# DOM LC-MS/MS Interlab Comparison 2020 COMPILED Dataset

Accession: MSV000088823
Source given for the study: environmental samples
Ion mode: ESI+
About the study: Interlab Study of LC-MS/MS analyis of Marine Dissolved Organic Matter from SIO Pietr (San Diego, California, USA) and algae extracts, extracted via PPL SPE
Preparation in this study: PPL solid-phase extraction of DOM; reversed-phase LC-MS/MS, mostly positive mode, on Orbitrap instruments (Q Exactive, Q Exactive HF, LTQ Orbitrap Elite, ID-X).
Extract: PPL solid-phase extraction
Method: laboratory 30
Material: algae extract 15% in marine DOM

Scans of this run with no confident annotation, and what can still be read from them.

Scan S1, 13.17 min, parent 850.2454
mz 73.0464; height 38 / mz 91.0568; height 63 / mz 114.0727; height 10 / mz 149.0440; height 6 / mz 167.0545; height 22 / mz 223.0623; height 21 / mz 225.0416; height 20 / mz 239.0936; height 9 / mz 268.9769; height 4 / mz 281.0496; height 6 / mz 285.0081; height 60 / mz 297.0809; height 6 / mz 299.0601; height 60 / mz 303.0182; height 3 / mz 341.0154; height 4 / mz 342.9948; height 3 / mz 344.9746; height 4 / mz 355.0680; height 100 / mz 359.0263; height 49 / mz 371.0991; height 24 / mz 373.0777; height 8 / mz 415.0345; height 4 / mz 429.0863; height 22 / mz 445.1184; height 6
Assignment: Likely siloxane background ion.

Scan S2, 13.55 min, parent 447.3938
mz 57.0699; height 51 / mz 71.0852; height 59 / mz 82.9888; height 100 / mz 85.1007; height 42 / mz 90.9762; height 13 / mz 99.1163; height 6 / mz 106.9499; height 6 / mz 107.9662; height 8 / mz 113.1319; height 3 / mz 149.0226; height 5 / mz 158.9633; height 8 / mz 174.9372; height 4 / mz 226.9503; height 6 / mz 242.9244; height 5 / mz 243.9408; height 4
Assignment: Likely formula C26H55O3P ([M+H]+, ion C26H56O3P+).
Assigned peaks: m/z 57.0699 C4H9+; m/z 71.0852 C5H11+; m/z 82.9888 H4O3P+; m/z 85.1007 C6H13+; m/z 99.1163 C7H15+
Ranked candidates for C26H55O3P [M+H]+: 0.30 ditridecyl hydrogen phosphite, CCCCCCCCCCCCCOP(O)OCCCCCCCCCCCCC; 0.07 bis(11-methyldodecyl) hydrogen phosphite, CC(C)CCCCCCCCCCOP(O)OCCCCCCCCCCC(C)C; 0.04 octyl bis(3,5,5-trimethylhexyl) phosphite, CCCCCCCCOP(OCCC(C)CC(C)(C)C)OCCC(C)CC(C)(C)C; 0.04 decyl dioctyl phosphite, CCCCCCCCCCOP(OCCCCCCCC)OCCCCCCCC; 0.03 CC(C)CCCCCCCOP(OCCCCCC(C)C)OCCCCCC(C)C (in silico); 0.52 none of these

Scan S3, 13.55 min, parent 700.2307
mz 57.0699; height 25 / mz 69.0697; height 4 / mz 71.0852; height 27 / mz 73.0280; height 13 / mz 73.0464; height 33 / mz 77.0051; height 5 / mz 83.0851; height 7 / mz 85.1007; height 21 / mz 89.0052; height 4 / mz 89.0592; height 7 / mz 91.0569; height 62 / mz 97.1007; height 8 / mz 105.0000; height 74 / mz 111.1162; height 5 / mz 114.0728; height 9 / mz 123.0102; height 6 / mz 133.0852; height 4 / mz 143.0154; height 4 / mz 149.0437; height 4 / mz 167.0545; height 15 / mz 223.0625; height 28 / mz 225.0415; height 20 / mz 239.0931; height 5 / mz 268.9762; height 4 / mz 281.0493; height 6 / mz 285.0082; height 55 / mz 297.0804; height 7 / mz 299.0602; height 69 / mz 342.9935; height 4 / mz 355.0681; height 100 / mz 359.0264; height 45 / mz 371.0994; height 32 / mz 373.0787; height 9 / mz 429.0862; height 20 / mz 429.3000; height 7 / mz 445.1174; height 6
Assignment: Likely siloxane background ion.

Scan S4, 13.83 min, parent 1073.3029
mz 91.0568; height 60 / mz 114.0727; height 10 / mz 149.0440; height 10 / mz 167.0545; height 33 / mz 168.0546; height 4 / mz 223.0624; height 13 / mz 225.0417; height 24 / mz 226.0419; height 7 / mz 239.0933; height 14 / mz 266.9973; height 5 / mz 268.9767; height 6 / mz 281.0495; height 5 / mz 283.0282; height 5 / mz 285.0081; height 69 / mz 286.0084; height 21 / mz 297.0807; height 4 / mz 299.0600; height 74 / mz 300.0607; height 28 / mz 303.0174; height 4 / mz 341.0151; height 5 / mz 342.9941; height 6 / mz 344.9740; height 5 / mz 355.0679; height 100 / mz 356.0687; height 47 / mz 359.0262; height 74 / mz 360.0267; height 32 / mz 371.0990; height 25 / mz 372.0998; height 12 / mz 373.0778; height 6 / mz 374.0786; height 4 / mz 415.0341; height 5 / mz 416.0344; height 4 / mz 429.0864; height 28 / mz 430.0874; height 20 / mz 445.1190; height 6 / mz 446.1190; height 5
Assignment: Likely siloxane background ion.

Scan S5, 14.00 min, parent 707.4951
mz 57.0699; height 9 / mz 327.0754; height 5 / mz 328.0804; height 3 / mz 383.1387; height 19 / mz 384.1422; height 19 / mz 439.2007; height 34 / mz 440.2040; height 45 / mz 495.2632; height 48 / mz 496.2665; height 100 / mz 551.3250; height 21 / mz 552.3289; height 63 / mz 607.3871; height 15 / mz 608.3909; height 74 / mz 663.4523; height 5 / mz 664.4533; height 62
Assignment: Fragments with one fitting formula: 57.0699 C4H9+. Formula candidates: C43H67N2O6+ (score 0.23, explains 66%).

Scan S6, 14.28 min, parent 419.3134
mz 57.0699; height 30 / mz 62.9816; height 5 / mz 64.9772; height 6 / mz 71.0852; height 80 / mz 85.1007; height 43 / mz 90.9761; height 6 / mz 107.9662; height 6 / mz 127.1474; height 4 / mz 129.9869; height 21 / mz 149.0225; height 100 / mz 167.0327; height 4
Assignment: Likely formula C26H42O4 ([M+H]+, ion C26H43O4+). Likely class: Benzene and substituted derivatives.
Assigned peaks: m/z 57.0699 C4H9+; m/z 71.0852 C5H11+; m/z 85.1007 C6H13+; m/z 149.0225 C8H5O3+; m/z 167.0327 C8H7O4+
Ranked candidates for C26H42O4 [M+H]+: 0.30 Diisononyl phthalate, CC(C)CCCCCCOC(=O)c1ccccc1C(=O)OCCCCCCC(C)C; 0.05 Bis(3,5,5-trimethylhexyl) phthalate, CC(CCOC(=O)c1ccccc1C(=O)OCCC(C)CC(C)(C)C)CC(C)(C)C; 0.03 bis(2,4-dimethylheptyl) benzene-1,2-dicarboxylate, CCCC(C)CC(C)COC(=O)c1ccccc1C(=O)OCC(C)CC(C)CCC; 0.62 none of these

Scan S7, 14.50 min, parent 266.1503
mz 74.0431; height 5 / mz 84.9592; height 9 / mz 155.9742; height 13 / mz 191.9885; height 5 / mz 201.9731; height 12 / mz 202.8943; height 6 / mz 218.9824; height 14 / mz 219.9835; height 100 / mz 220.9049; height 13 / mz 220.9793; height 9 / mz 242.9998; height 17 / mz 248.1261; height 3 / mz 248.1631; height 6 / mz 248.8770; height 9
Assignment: Tentative composition C13H25KNO2+. Another ion of the same compound would help confirm this. Much of the strong signal is not assigned to this ion.

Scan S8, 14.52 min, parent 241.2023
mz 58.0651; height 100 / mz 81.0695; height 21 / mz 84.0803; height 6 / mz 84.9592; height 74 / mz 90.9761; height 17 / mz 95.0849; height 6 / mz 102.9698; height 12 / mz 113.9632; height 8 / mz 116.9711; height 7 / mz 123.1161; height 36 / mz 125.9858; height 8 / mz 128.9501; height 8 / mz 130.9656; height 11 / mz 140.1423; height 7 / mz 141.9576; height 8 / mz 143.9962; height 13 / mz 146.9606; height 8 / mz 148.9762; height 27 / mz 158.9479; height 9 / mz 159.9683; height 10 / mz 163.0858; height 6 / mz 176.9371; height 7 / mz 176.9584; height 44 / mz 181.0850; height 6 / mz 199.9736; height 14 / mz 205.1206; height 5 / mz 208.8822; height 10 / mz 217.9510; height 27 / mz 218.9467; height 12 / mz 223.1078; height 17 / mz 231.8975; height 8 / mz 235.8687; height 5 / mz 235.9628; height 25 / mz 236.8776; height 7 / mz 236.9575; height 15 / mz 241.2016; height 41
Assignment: Fragments with one fitting formula: 140.1423 C9H18N+, 84.0803 C5H10N+, 58.0651 C3H8N+.

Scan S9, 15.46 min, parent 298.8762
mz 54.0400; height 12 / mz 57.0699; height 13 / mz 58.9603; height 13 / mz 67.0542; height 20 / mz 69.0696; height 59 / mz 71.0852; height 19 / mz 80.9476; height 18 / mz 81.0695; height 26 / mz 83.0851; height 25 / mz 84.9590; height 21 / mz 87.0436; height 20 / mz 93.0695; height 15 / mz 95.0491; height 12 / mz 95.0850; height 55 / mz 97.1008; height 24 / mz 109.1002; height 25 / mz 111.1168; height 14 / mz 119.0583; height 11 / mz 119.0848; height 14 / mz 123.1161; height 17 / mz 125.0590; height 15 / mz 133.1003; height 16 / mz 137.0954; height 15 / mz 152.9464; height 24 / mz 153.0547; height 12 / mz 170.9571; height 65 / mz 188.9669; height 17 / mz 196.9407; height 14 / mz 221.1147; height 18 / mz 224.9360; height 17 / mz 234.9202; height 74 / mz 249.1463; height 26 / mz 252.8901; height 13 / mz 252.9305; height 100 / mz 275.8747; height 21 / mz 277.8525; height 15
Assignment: Fragments with one fitting formula: 97.1008 C7H13+, 95.0850 C7H11+, 95.0491 C6H7O+, 93.0695 C7H9+, 87.0436 C4H7O2+, 83.0851 C6H11+, 81.0695 C6H9+, 71.0852 C5H11+, 69.0696 C5H9+, 67.0542 C5H7+, 57.0699 C4H9+.

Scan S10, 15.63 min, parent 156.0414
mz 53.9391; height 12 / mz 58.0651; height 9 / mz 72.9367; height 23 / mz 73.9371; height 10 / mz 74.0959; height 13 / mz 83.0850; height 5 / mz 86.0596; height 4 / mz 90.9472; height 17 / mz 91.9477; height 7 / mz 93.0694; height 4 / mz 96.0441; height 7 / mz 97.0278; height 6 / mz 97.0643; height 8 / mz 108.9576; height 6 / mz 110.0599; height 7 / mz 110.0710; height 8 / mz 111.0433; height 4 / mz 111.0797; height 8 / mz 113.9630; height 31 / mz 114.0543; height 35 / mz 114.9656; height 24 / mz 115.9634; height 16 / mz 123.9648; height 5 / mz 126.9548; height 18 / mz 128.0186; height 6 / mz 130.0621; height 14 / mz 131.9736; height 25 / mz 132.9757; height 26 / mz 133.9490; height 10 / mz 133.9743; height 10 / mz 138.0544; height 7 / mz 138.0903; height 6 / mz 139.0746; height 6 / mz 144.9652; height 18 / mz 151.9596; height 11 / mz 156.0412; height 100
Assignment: Neutral losses: H3PO4 to 58.0651. Fragments with one fitting formula: 111.0433 C6H7O2+, 97.0278 C5H5O2+, 58.0651 C3H8N+.

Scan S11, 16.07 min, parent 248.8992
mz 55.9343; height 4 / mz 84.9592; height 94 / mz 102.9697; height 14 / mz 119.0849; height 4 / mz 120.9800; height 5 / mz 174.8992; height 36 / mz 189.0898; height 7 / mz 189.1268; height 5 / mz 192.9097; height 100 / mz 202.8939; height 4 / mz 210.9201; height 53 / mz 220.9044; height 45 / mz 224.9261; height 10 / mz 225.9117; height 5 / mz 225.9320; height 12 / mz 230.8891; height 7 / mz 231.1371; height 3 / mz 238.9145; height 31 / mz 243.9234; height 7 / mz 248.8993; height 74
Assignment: Likely inorganic or metal-containing ion.

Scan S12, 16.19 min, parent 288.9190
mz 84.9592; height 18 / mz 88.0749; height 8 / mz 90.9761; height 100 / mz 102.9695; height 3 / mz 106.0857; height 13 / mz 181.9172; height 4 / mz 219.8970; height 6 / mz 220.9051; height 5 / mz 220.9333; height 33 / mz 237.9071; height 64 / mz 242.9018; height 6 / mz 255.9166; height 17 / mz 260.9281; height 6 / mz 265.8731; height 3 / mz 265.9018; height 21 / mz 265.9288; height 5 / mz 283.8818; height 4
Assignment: Likely inorganic or metal-containing ion.

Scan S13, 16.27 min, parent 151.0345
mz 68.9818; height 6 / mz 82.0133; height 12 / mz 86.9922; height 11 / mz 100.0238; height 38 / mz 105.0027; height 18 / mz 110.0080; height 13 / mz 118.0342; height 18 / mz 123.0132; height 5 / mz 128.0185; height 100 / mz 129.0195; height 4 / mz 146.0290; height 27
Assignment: Reads as magnesium adduct ion (MgC5H7N2O2+).

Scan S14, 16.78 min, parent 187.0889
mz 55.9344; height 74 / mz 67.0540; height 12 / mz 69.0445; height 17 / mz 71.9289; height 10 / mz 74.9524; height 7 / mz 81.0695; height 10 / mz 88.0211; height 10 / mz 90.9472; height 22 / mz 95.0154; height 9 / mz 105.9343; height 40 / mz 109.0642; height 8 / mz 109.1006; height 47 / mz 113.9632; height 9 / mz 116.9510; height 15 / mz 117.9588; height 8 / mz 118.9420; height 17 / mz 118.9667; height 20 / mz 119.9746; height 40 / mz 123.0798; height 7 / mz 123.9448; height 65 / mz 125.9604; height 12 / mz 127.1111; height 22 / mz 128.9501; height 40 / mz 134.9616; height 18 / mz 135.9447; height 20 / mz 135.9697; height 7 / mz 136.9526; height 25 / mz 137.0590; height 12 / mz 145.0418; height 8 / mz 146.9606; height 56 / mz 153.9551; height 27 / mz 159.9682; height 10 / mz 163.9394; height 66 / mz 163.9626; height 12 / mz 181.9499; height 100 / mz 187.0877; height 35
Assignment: Fragments with one fitting formula: 127.1111 C8H15O+, 123.0798 C8H11O+, 109.1006 C8H13+, 109.0642 C7H9O+, 81.0695 C6H9+, 69.0445 C3H5N2+, 67.0540 C5H7+.
